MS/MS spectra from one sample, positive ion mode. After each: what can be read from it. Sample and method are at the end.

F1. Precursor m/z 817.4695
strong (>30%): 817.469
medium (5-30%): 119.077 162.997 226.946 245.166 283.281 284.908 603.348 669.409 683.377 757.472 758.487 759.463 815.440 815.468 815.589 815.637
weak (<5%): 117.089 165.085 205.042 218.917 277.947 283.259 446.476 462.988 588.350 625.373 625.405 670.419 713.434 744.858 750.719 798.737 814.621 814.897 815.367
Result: The ion is C40H74KO14+. Another ion of the same compound would help confirm this. Eluted at 14.2 min.

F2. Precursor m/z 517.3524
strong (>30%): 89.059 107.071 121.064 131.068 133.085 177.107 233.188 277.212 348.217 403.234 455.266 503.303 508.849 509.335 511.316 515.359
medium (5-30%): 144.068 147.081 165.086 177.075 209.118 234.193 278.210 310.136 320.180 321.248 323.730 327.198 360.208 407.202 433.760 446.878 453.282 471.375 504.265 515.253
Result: Best ion formula, uncertain: C28H51O8+. What was isolated is the M+2 isotope of that ion. Eluted at 14.4 min.

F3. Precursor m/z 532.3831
strong (>30%): 515.357 [C28H51O8+ loss of NH3] 532.382 [C28H54NO8+ precursor]
medium (5-30%): 89.059 121.063 [C8H9O+] 133.084 147.080 [C10H11O+] 165.088 177.110 233.188 [C16H25O+] 277.214 [C18H29O2+] 403.230 [C20H35O8+ loss of C8H19N] 516.361
weak (<5%): 87.044 134.087 135.078 149.095 150.068 166.093 191.105 193.122 209.114 221.135 234.193 253.144 278.218 279.226 282.282 297.166 315.177 321.240 322.245 359.203 365.265 404.233 517.358 530.368
Result: [M+NH4]+ of C28H50O8, probably CC(C)(C)CC(C)(C)c1ccc(OCCOCCOCCOCCOCCOCCOCCO)cc1. (p = 0.76). Eluted at 14.3 min.
Candidates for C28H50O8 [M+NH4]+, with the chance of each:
76% CC(C)(C)CC(C)(C)c1ccc(OCCOCCOCCOCCOCCOCCOCCO)cc1
4% CCCCCC(C)(C)c1ccc(OCCOCCOCCOCCOCCOCCOCCO)cc1
20% other

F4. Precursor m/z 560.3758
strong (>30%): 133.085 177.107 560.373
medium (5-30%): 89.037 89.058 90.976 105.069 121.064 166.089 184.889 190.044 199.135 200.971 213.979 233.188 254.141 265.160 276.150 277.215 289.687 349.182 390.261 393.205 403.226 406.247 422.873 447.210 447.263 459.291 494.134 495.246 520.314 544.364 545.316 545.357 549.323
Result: Best ion formula, uncertain: C29H54NO9+. This spectrum alone may not be enough to confirm it. Eluted at 14.5 min.

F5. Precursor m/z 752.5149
strong (>30%): 752.513 [C38H74NO13+ precursor]
medium (5-30%): 89.058 [C4H9O2+] 133.084 [C6H13O3+] 233.187 [C16H25O+] 277.214 [C18H29O2+] 735.488 [C38H71O13+ loss of NH3] 736.495
weak (<5%): 87.045 [C4H7O2+] 121.065 [C8H9O+] 134.087 147.078 148.080 149.093 163.111 [C11H15O+] 165.090 [C10H13O2+] 175.097 [C8H15O4+] 177.112 [C8H17O4+] 199.091 209.116 [C12H17O3+] 211.132 [C12H19O3+] 221.137 [C10H21O5+] 227.126 [C12H19O4+] 234.192 259.202 283.171 287.136 303.230 [C20H31O2+] 321.239 [C20H33O3+] 331.172 [C16H27O7+] 347.161 [C23H23O3+] 419.219 507.277 [C24H43O11+] 523.270 [C24H43O12+] 581.372 737.498 750.517
Result: Tentatively CC(C)(C)CC(C)(C)c1ccc(OCCOCCOCCOCCOCCOCCOCCOCCOCCOCCOCCOCCO)cc1 or a related isomer (C38H70O13, [M+NH4]+). (p = 0.52). Eluted at 14.2 min.
Candidates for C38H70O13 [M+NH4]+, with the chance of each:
47% CC(C)(C)CC(C)(C)c1ccc(OCCOCCOCCOCCOCCOCCOCCOCCOCCOCCOCCOCCO)cc1
12% CCCCCCCCc1ccc(OCCOCCOCCOCCOCCOCCOCCOCCOCCOCCOCCOCCO)cc1
41% other

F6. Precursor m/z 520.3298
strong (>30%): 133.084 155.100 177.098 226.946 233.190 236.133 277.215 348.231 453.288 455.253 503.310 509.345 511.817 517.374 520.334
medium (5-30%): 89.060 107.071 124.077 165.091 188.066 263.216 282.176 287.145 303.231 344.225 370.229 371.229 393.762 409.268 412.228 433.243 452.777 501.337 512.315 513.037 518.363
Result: Best ion formula, uncertain: C22H50NO12+. This scan alone may not settle the call. Much of the strong signal is not assigned to this ion. Eluted at 14.4 min.

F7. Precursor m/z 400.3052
strong (>30%): 271.152 [C14H23O5+ loss of C8H19N] 383.278 [C22H39O5+ loss of NH3]
medium (5-30%): 89.059 121.064 [C8H9O+] 133.084 165.089 [C10H13O2+] 177.110 233.191 234.192 265.960 272.154 277.215 384.284 385.285 400.306 [C22H42NO5+ precursor]
weak (<5%): 80.044 103.037 [C4H7O3+] 122.067 123.037 147.077 166.088 173.016 184.882 209.117 210.114 217.159 244.916 251.172 266.965 268.767 271.096 274.157 296.192 361.177 384.245 398.169
Result: [M+NH4]+ of C22H38O5; best candidate, uncertain: Triton X-45(n=4), CC(C)(C)CC(C)(C)c1ccc(OCCOCCOCCOCCO)cc1. (p = 0.66). Eluted at 14.5 min.
Candidates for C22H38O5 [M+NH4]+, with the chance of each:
66% Triton X-45(n=4), CC(C)(C)CC(C)(C)c1ccc(OCCOCCOCCOCCO)cc1
3% CCCCCC(C)(C)c1ccc(OCCOCCOCCOCCO)cc1
31% other

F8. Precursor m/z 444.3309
strong (>30%): 315.178 [C16H27O6+ loss of C8H19N] 427.305 [C24H43O6+ loss of NH3] 444.330 [C24H46NO6+ precursor]
medium (5-30%): 89.059 121.064 [C8H9O+] 133.083 165.088 233.190 [C16H25O+] 277.216 316.179 428.307
weak (<5%): 105.055 122.066 135.083 147.081 151.107 162.092 166.089 177.113 209.119 227.125 [C12H19O4+] 234.190 278.217 321.237 337.159 384.968 428.768 429.314
Result: [M+NH4]+ of C24H42O6, probably CC(C)(C)CC(C)(C)c1ccc(OCCOCCOCCOCCOCCO)cc1. Class: Benzene and substituted derivatives. (p = 0.75). Eluted at 14.3 min.
Candidates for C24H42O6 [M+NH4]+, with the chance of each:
75% CC(C)(C)CC(C)(C)c1ccc(OCCOCCOCCOCCOCCO)cc1
5% CCCCCC(C)(C)c1ccc(OCCOCCOCCOCCOCCO)cc1
20% other

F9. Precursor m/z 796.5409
strong (>30%): 796.541 [C40H78NO14+ precursor]
medium (5-30%): 89.059 [C4H9O2+] 121.062 133.085 [C6H13O3+] 233.187 [C16H25O+] 277.214 [C18H29O2+] 626.390 669.413 779.509 [C40H75O14+ loss of NH3]
weak (<5%): 87.043 [C4H7O2+] 165.091 [C10H13O2+] 177.116 191.104 [C12H15O2+] 192.105 199.095 [C10H15O4+] 215.090 [C10H15O5+] 221.132 [C17H17+] 234.192 259.118 [C12H19O6+] 259.201 265.160 [C19H21O+] 271.146 [C21H19+] 303.229 [C20H31O2+] 305.247 [C20H33O2+] 311.294 [C20H39O2+] 312.290 [C19H38NO2+] 321.248 463.252 [C22H39O10+] 479.249 [C22H39O11+] 551.294 625.393 626.443 [C31H64NO11+ loss of C9H14O3] 713.445 780.520 781.517 794.550
Result: Tentatively Triton X-100.13, CC(C)(C)CC(C)(C)c1ccc(OCCOCCOCCOCCOCCOCCOCCOCCOCCOCCOCCOCCOCCO)cc1 or a related isomer (C40H74O14, [M+NH4]+). (p = 0.51). Eluted at 14.3 min.
Candidates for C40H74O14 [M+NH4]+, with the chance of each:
48% Triton X-100.13, CC(C)(C)CC(C)(C)c1ccc(OCCOCCOCCOCCOCCOCCOCCOCCOCCOCCOCCOCCOCCO)cc1
11% CCCCCCCCc1ccc(OCCOCCOCCOCCOCCOCCOCCOCCOCCOCCOCCOCCOCCO)cc1
41% other

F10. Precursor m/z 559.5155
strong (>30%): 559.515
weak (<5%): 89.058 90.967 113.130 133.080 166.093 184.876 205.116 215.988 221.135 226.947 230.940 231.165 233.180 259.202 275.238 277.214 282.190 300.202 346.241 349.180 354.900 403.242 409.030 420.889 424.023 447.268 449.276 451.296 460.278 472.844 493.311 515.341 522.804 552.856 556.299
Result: Best ion formula, uncertain: C34H68N2NaO2+. Another ion of the same compound would help confirm this. Eluted at 14.2 min.

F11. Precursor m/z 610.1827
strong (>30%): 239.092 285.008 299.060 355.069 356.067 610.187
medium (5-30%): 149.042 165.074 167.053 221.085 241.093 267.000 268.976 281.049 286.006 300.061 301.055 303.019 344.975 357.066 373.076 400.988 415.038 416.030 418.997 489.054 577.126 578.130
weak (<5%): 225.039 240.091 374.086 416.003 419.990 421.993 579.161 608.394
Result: Reads as siloxane background ion. (p = 0.95). Eluted at 14.3 min.

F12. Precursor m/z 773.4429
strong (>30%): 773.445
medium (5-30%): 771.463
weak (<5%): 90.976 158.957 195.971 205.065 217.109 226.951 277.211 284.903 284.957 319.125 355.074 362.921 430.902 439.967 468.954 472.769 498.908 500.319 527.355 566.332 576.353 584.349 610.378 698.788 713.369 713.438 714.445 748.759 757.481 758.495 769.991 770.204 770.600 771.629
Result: Best ion formula, uncertain: C41H66NaO12+. Eluted at 14.4 min.

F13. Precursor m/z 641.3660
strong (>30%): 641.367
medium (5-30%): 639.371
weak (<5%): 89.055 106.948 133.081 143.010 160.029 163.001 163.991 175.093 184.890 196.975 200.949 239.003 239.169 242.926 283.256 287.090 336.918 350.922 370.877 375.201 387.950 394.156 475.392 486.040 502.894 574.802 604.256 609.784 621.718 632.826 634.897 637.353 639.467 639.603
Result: The ion is C32H58KO10+. Another ion of the same compound would help confirm this. Eluted at 14.5 min.

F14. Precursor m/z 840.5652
strong (>30%): 840.566 [C42H82NO15+ precursor]
medium (5-30%): 89.057 133.086 [C6H13O3+] 233.188 [C16H25O+] 277.214 [C18H29O2+] 669.421 713.440 823.538 [C42H79O15+ loss of NH3] 824.535 [C41H78NO15+ loss of CH4]
weak (<5%): 121.060 134.083 147.081 [C10H11O+] 148.084 158.958 165.086 175.096 [C8H15O4+] 177.114 199.092 227.122 233.153 [C15H21O2+] 259.291 271.147 [C21H19+] 278.217 311.288 321.242 [C20H33O3+] 323.180 [C25H23+] 433.259 [C25H37O6+] 441.270 500.303 [C22H46NO11+] 507.274 [C24H43O11+] 524.280 669.377 670.409 711.737 714.398 825.550
Result: The ion is C42H82NO15+. This scan alone may not settle the call. (p = 0.92). Eluted at 14.4 min.

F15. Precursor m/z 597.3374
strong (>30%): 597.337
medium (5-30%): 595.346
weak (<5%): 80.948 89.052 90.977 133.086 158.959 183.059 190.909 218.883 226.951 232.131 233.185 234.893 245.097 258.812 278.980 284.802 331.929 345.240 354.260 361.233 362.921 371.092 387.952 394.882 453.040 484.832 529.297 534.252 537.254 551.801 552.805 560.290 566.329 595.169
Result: The ion is C30H54KO9+. Another ion of the same compound would help confirm this. Eluted at 14.4 min.

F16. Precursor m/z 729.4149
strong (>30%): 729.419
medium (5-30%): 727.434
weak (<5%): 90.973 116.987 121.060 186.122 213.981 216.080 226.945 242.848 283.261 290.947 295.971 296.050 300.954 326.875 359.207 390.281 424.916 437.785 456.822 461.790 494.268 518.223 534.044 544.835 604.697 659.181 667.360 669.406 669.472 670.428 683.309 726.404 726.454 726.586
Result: The ion is C36H66KO12+. Another ion of the same compound would help confirm this. Eluted at 14.4 min.

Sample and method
Source: Citrus sinensis
MS platform: maXis 4G
Material: leaf
Extract: ethanol (100%)
Title: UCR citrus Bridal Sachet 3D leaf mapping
Tags: citrus, orange, HLB, greening, leaf
